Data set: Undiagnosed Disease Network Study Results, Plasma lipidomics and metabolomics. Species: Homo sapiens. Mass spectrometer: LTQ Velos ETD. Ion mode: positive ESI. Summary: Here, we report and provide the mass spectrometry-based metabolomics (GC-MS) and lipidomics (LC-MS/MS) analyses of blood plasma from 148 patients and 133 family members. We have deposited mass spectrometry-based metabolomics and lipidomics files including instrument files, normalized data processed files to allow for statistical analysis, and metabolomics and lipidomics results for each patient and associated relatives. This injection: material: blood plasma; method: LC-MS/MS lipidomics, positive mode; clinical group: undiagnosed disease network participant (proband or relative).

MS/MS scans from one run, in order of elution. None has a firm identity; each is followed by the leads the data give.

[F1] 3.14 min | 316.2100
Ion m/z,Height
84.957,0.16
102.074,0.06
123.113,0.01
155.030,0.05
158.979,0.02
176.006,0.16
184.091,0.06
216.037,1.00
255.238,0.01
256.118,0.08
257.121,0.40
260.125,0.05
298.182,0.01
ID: Tentative composition C16H30NO5+. A better scan would help confirm this. Some main peaks are unassigned, so the spectrum may be mixed.

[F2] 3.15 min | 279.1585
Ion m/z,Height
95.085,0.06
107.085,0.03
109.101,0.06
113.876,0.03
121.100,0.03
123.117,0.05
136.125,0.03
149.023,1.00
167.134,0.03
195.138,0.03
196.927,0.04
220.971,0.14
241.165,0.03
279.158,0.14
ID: Likely formula C16H22O4 ([M+H]+, ion C16H23O4+). Confidence 0.93.
Fragment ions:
95.085 C7H11+
109.101 C8H13+
123.117 C9H15+
149.023 C8H5O3+
279.158 precursor
Chance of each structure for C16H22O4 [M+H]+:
0.30 Dibutyl phthalate, CCCCOC(=O)c1ccccc1C(=O)OCCCC
0.11 Diisobutyl phthalate, CC(C)COC(=O)c1ccccc1C(=O)OCC(C)C
0.08 MEHP, CCCCC(CC)COC(=O)c1ccccc1C(=O)O
0.05 Octyl hydrogen phthalate, CCCCCCCCOC(=O)c1ccccc1C(=O)O
0.46 other

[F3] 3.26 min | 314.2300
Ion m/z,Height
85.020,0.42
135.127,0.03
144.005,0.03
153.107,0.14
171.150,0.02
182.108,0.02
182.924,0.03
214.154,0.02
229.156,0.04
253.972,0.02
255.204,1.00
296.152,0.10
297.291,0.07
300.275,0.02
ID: Tentative composition C17H32NO4+. A better scan would help confirm this. Some main peaks are unassigned, so the spectrum may be mixed.

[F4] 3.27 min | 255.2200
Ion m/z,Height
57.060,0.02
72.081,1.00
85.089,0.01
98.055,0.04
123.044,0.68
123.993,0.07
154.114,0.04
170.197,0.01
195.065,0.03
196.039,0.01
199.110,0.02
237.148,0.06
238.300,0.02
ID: Low-mass fragments fit 72.081 C4H10N+.

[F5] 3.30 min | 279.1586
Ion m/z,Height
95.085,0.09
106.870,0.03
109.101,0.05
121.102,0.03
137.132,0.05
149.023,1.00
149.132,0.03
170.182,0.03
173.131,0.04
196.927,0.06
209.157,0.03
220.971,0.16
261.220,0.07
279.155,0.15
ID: Likely formula C16H22O4 ([M+H]+, ion C16H23O4+). Confidence 0.92.
Fragment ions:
95.085 C7H11+
109.101 C8H13+
137.132 C10H17+
149.023 C8H5O3+
Chance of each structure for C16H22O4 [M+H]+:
0.30 Dibutyl phthalate, CCCCOC(=O)c1ccccc1C(=O)OCCCC
0.11 Diisobutyl phthalate, CC(C)COC(=O)c1ccccc1C(=O)OCC(C)C
0.08 MEHP, CCCCC(CC)COC(=O)c1ccccc1C(=O)O
0.05 Octyl hydrogen phthalate, CCCCCCCCOC(=O)c1ccccc1C(=O)O
0.46 other

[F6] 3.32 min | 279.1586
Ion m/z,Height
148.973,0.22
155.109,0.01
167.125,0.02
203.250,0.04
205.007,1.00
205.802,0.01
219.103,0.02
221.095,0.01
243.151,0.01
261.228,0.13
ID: Composition C16H23O4+; not identified further. A better scan would help confirm this. Some main peaks are unassigned, so the spectrum may be mixed.

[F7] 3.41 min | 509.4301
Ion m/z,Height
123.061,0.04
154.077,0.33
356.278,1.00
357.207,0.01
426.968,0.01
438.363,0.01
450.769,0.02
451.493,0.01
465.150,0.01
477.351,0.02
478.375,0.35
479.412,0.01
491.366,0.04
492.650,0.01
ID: [M+H]+ of C30H56N2O4; a weak lead is Bis(1,2,2,6,6-pentamethyl-4-piperidyl) sebacate, CN1C(C)(C)CC(OC(=O)CCCCCCCCC(=O)OC2CC(C)(C)N(C)C(C)(C)C2)CC1(C)C or something close to it. A better scan would help confirm this. Confidence 0.62.
Fragment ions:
154.077 C12H10+•
356.278 C20H38NO4+
Chance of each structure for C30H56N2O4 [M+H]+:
0.31 Bis(1,2,2,6,6-pentamethyl-4-piperidyl) sebacate, CN1C(C)(C)CC(OC(=O)CCCCCCCCC(=O)OC2CC(C)(C)N(C)C(C)(C)C2)CC1(C)C
0.69 other

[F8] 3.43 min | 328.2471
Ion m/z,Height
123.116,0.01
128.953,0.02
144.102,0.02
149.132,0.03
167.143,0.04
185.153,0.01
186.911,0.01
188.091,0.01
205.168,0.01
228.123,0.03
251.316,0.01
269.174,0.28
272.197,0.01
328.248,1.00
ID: Likely formula C18H33NO4 ([M+H]+, ion C18H34NO4+). Confidence 0.91.
Fragment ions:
144.102 C7H14NO2+
149.132 C11H17+
167.143 C11H19O+
188.091 C8H14NO4+
228.123 C11H18NO4+
269.174 C15H25O4+
328.248 precursor

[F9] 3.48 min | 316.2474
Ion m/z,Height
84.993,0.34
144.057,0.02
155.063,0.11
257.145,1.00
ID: Composition C17H34NO4+; not identified further. A better scan would help confirm this. Some main peaks are unassigned, so the spectrum may be mixed.

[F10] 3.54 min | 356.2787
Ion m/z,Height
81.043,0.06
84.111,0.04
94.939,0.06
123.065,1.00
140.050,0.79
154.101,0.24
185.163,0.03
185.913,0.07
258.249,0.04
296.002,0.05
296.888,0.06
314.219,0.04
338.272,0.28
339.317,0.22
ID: Tentative composition C20H38NO4+.

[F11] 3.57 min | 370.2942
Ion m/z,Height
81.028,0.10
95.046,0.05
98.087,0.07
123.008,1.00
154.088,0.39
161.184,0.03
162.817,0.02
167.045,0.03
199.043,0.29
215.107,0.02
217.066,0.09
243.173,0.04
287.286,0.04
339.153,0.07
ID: Tentative composition C21H40NO4+. A better scan would help confirm this. Confidence 0.74.

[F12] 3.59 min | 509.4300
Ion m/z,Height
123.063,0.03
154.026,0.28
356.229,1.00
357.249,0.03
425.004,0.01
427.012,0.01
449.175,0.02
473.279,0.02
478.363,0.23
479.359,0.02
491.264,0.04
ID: Tentative composition C30H57N2O4+. A better scan would help confirm this.

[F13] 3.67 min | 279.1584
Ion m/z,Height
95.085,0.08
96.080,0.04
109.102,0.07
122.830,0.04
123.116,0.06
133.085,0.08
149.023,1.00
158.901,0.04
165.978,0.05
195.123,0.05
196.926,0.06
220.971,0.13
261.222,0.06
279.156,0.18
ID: Likely formula C16H22O4 ([M+H]+, ion C16H23O4+). Class: Benzene and substituted derivatives. Confidence 0.90.
Fragment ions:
95.085 C7H11+
109.102 C8H13+
123.116 C9H15+
149.023 C8H5O3+
279.156 precursor
Chance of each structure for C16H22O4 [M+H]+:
0.30 Dibutyl phthalate, CCCCOC(=O)c1ccccc1C(=O)OCCCC
0.11 Diisobutyl phthalate, CC(C)COC(=O)c1ccccc1C(=O)OCC(C)C
0.08 MEHP, CCCCC(CC)COC(=O)c1ccccc1C(=O)O
0.05 Octyl hydrogen phthalate, CCCCCCCCOC(=O)c1ccccc1C(=O)O
0.46 other

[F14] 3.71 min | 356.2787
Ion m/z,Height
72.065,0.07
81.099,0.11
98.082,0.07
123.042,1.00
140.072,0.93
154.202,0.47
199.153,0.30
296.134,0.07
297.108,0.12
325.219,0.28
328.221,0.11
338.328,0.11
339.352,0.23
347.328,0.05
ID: Tentative composition C20H38NO4+. A better scan would help confirm this. Some main peaks are unassigned, so the spectrum may be mixed.

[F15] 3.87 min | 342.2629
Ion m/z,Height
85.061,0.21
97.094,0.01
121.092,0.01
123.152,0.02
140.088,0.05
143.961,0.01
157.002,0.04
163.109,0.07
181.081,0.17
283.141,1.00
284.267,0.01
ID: Tentative composition C19H36NO4+. A better scan would help confirm this. Some main peaks are unassigned, so the spectrum may be mixed.
